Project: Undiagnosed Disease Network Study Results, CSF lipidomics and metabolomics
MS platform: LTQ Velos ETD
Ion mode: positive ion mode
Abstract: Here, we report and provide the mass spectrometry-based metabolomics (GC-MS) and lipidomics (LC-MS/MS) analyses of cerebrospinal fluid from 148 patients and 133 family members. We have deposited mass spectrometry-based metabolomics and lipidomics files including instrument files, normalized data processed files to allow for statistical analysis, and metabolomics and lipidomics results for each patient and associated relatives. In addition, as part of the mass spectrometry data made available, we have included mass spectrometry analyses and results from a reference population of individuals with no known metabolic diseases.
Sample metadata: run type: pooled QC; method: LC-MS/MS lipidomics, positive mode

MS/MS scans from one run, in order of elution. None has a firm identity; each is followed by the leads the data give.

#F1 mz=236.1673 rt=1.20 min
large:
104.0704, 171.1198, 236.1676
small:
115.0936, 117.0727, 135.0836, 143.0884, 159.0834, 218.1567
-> Candidate ion formulas, none certain: C11H26NO2S+ 0.75. The first would be C11H25NO2S as [M+H]+. If C11H26NO2S+: fragment formulas: 171.1198 C10H19S+, 143.0884 C8H15S+, 135.0836 C6H15OS+, 104.0704 C4H10NO2+.

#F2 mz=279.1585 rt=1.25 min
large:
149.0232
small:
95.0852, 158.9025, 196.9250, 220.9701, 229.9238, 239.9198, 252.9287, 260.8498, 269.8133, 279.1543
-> Ion C16H23O4+, likely [M+H]+ of C16H22O4; structure open. A better scan would help confirm this. Confidence 0.84.
Peak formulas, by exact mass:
- 149.0232 C8H5O3+ (C8H18O lost)
Chance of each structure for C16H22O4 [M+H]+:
- Dibutyl phthalate, CCCCOC(=O)c1ccccc1C(=O)OCCCC: 9%
- Diisobutyl phthalate, CC(C)COC(=O)c1ccccc1C(=O)OCC(C)C: 3%
- other: 88%

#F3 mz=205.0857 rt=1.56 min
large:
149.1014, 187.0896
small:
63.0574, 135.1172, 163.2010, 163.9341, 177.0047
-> Best ion formula, uncertain: C12H13O3+. A better scan would help confirm this. Some main peaks are unassigned, so the spectrum may be mixed.

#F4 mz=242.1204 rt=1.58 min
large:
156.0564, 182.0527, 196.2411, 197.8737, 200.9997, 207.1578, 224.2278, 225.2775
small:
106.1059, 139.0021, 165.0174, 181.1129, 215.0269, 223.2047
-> Best ion formula, uncertain: C12H20NO2S+. A better scan would help confirm this. Some main peaks are unassigned, so the spectrum may be mixed.

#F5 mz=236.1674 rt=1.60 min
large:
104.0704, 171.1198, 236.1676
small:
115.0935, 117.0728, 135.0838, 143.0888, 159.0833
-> Candidate ion formulas, none certain: C11H26NO2S+ 0.72. The first would be C11H25NO2S as [M+H]+. If C11H26NO2S+: assigned ions: 171.1198 C10H19S+, 117.0728 C6H13S+, 104.0704 C4H10NO2+.

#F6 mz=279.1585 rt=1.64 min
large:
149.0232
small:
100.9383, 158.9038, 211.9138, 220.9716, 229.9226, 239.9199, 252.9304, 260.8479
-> Ion C16H23O4+, likely [M+H]+ of C16H22O4; structure open. A better scan would help confirm this. Confidence 0.89.
Peak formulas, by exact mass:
- 149.0232 C8H5O3+ (C8H18O lost)
Chance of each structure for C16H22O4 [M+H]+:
- Dibutyl phthalate, CCCCOC(=O)c1ccccc1C(=O)OCCCC: 26%
- Diisobutyl phthalate, CC(C)COC(=O)c1ccccc1C(=O)OCC(C)C: 5%
- Octyl hydrogen phthalate, CCCCCCCCOC(=O)c1ccccc1C(=O)O: 5%
- Butyl isobutyl phthalate, CCCCOC(=O)c1ccccc1C(=O)OCC(C)C: 3%
- other: 61%

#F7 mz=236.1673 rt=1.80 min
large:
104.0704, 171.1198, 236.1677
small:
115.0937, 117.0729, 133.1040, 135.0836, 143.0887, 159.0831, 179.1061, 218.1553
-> Candidate ion formulas, none certain: C11H26NO2S+ 0.74. The first would be C11H25NO2S as [M+H]+. If C11H26NO2S+: main product ions: 171.1198 C10H19S+, 117.0729 C6H13S+, 104.0704 C4H10NO2+.

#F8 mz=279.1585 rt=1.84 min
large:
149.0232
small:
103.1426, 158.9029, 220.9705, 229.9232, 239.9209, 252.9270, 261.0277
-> Ion C16H23O4+, likely [M+H]+ of C16H22O4; structure open. A better scan would help confirm this. Confidence 0.88.
Peak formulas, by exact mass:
- 149.0232 C8H5O3+ (C8H18O lost)
Chance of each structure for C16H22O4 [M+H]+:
- Dibutyl phthalate, CCCCOC(=O)c1ccccc1C(=O)OCCCC: 30%
- Diisobutyl phthalate, CC(C)COC(=O)c1ccccc1C(=O)OCC(C)C: 9%
- MEHP, CCCCC(CC)COC(=O)c1ccccc1C(=O)O: 6%
- Octyl hydrogen phthalate, CCCCCCCCOC(=O)c1ccccc1C(=O)O: 4%
- other: 51%

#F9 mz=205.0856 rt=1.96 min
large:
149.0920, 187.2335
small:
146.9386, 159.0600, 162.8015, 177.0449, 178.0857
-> Best ion formula, uncertain: C12H13O3+. A better scan would help confirm this. Some main peaks are unassigned, so the spectrum may be mixed.

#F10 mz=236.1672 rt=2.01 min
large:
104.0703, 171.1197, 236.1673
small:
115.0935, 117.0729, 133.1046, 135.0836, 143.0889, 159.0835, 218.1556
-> Candidate ion formulas, none certain: C11H26NO2S+ 0.75. The first would be C11H25NO2S as [M+H]+. If C11H26NO2S+: assigned ions: 171.1197 C10H19S+, 135.0836 C6H15OS+, 117.0729 C6H13S+, 104.0703 C4H10NO2+.

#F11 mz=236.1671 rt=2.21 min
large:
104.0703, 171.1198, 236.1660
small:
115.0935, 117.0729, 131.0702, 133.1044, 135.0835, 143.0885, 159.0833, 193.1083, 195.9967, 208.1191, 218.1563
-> Candidate ion formulas, none certain: C11H26NO2S+ 0.63. The first would be C11H25NO2S as [M+H]+. If C11H26NO2S+: fragments: 171.1198 C10H19S+, 159.0833 C8H15OS+, 143.0885 C8H15S+, 117.0729 C6H13S+, 104.0703 C4H10NO2+.

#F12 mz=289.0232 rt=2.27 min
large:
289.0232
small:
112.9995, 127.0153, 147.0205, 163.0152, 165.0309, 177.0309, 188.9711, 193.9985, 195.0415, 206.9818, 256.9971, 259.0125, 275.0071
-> Likely COP1(=O)OCC2(CO1)COP(=O)(OC)OC2 (C7H14O8P2, [M+H]+). Confidence 0.78.
Peak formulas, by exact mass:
- 289.0232 precursor
- 275.0071 C6H13O8P2+ (CH2 lost)
- 259.0125 C6H13O7P2+ (CH2O lost)
- 256.9971 C6H11O7P2+ (CH4O lost)
- 206.9818 C2H9O7P2+ (C5H6O lost)
- 195.0415 C6H12O5P+ (CH3O3P lost)
- 188.9711 C2H7O6P2+ (C5H8O2 lost)
- 177.0309 C6H10O4P+ (CH5O4P lost)
- 165.0309 C5H10O4P+ (C2H5O4P lost)
- 163.0152 C5H8O4P+ (C2H7O4P lost)
- 147.0205 C5H8O3P+ (C2H7O5P lost)
- 127.0153 C2H8O4P+ (C5H7O4P lost)
- 112.9995 CH6O4P+ (C6H9O4P lost)
Chance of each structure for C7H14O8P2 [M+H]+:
- COP1(=O)OCC2(CO1)COP(=O)(OC)OC2: 78%
- other: 22%

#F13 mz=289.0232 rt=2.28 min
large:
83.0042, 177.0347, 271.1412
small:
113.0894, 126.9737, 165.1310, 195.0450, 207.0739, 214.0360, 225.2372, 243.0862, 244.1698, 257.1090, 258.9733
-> Composition C7H15O8P2+; not identified further. A better scan would help confirm this. Some main peaks are unassigned, so the spectrum may be mixed.

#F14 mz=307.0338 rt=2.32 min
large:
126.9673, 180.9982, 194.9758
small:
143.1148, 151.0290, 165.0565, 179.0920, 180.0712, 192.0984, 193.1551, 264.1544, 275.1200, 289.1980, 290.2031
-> Best ion formula, uncertain: C7H17O9P2+. This ion alone may not settle the call.

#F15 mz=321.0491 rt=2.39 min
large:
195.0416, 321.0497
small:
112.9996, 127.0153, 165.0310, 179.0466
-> Candidate ion formulas, none certain: C8H19O9P2+ 0.28; C10H14N2O8P+ 0.18; C11H14ClN2O7+ 0.12.

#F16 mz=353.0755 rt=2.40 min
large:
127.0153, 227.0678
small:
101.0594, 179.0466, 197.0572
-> Ion C9H23O10P2+, likely [M+H]+ of C9H22O10P2; structure open. Confidence 0.83.
Peak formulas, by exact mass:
- 227.0678 C7H16O6P+ (C2H7O4P lost)
- 197.0572 C6H14O5P+ (C3H9O5P lost)
- 179.0466 C6H12O4P+ (C3H11O6P lost)
- 127.0153 C2H8O4P+
Chance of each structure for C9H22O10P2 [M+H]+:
- COP(=O)(OC)OCC(CO)(CO)COP(=O)(OC)OC (in silico): 18%
- other: 82%

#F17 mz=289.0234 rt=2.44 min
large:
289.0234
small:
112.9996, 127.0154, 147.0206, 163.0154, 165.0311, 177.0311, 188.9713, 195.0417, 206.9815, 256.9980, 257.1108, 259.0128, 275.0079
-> Likely COP1(=O)OCC2(CO1)COP(=O)(OC)OC2 (C7H14O8P2, [M+H]+). Confidence 0.78.
Peak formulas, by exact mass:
- 289.0234 precursor
- 275.0079 C6H13O8P2+ (CH2 lost)
- 259.0128 C6H13O7P2+ (CH2O lost)
- 256.9980 C6H11O7P2+ (CH4O lost)
- 206.9815 C2H9O7P2+ (C5H6O lost)
- 195.0417 C6H12O5P+ (CH3O3P lost)
- 188.9713 C2H7O6P2+ (C5H8O2 lost)
- 177.0311 C6H10O4P+ (CH5O4P lost)
- 165.0311 C5H10O4P+ (C2H5O4P lost)
- 163.0154 C5H8O4P+ (C2H7O4P lost)
- 147.0206 C5H8O3P+ (C2H7O5P lost)
- 127.0154 C2H8O4P+ (C5H7O4P lost)
- 112.9996 CH6O4P+ (C6H9O4P lost)
Chance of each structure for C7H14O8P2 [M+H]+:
- COP1(=O)OCC2(CO1)COP(=O)(OC)OC2: 78%
- other: 22%

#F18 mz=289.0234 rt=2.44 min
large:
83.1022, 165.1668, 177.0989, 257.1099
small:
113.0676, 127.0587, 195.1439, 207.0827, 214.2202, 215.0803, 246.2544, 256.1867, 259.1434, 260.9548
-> Composition C7H15O8P2+; not identified further. A better scan would help confirm this. Some main peaks are unassigned, so the spectrum may be mixed.

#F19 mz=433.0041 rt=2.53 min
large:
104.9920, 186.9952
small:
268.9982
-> Reads as salt cluster ion (C10H15O10Na6+). Confidence 0.87.

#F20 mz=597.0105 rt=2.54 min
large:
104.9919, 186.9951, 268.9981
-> Reads as salt cluster ion (C14H21O14Na8+). Confidence 0.94.

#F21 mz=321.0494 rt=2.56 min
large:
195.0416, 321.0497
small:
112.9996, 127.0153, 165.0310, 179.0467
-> Candidate ion formulas, none certain: C8H19O9P2+ 0.35; C10H14N2O8P+ 0.12.

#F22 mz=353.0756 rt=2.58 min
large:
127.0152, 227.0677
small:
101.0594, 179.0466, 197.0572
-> Ion C9H23O10P2+, likely [M+H]+ of C9H22O10P2; structure open. Confidence 0.83.
Peak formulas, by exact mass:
- 227.0677 C7H16O6P+ (C2H7O4P lost)
- 197.0572 C6H14O5P+ (C3H9O5P lost)
- 179.0466 C6H12O4P+ (C3H11O6P lost)
- 127.0152 C2H8O4P+
Chance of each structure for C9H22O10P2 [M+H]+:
- COP(=O)(OC)OCC(CO)(CO)COP(=O)(OC)OC (in silico): 18%
- other: 82%

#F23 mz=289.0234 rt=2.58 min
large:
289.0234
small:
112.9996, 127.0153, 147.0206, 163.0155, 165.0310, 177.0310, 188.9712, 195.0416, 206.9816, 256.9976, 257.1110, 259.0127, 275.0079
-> Likely COP1(=O)OCC2(CO1)COP(=O)(OC)OC2 (C7H14O8P2, [M+H]+). Confidence 0.78.
Peak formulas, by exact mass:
- 289.0234 precursor
- 275.0079 C6H13O8P2+ (CH2 lost)
- 259.0127 C6H13O7P2+ (CH2O lost)
- 256.9976 C6H11O7P2+ (CH4O lost)
- 206.9816 C2H9O7P2+ (C5H6O lost)
- 195.0416 C6H12O5P+ (CH3O3P lost)
- 188.9712 C2H7O6P2+ (C5H8O2 lost)
- 177.0310 C6H10O4P+ (CH5O4P lost)
- 165.0310 C5H10O4P+ (C2H5O4P lost)
- 163.0155 C5H8O4P+ (C2H7O4P lost)
- 147.0206 C5H8O3P+ (C2H7O5P lost)
- 127.0153 C2H8O4P+ (C5H7O4P lost)
- 112.9996 CH6O4P+ (C6H9O4P lost)
Chance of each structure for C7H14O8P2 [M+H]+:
- COP1(=O)OCC2(CO1)COP(=O)(OC)OC2: 78%
- other: 22%

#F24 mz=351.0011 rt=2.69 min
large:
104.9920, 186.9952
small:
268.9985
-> Reads as salt cluster ion (C8H12O8Na5+). Confidence 0.97.

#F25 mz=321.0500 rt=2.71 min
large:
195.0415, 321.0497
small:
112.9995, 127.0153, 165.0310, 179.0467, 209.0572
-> Candidate ion formulas, none certain: C8H19O9P2+ 0.39; C10H14N2O8P+ 0.11.

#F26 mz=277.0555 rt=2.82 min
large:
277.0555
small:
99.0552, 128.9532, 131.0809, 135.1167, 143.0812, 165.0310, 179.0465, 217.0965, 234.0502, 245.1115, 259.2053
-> Losses from the precursor: HNCO to 234.0502. By mass alone: 99.0552 C4H7N2O+.

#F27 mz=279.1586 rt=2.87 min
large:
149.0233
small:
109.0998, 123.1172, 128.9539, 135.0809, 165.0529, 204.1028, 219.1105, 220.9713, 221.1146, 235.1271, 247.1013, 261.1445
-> Candidate ion formulas, none certain: C16H23O4+ 0.76. The first would be C16H22O4 as [M+H]+.

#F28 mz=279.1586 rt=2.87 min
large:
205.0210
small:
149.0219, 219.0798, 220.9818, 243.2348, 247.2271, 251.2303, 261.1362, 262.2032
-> Composition C16H23O4+; not identified further. A better scan would help confirm this. Some main peaks are unassigned, so the spectrum may be mixed.

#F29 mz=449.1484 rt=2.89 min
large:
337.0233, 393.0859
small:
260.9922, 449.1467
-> Candidate ion formulas, none certain: C21H26N2O7P+ 0.09. Losses from the precursor: C4H8 to 393.0859.
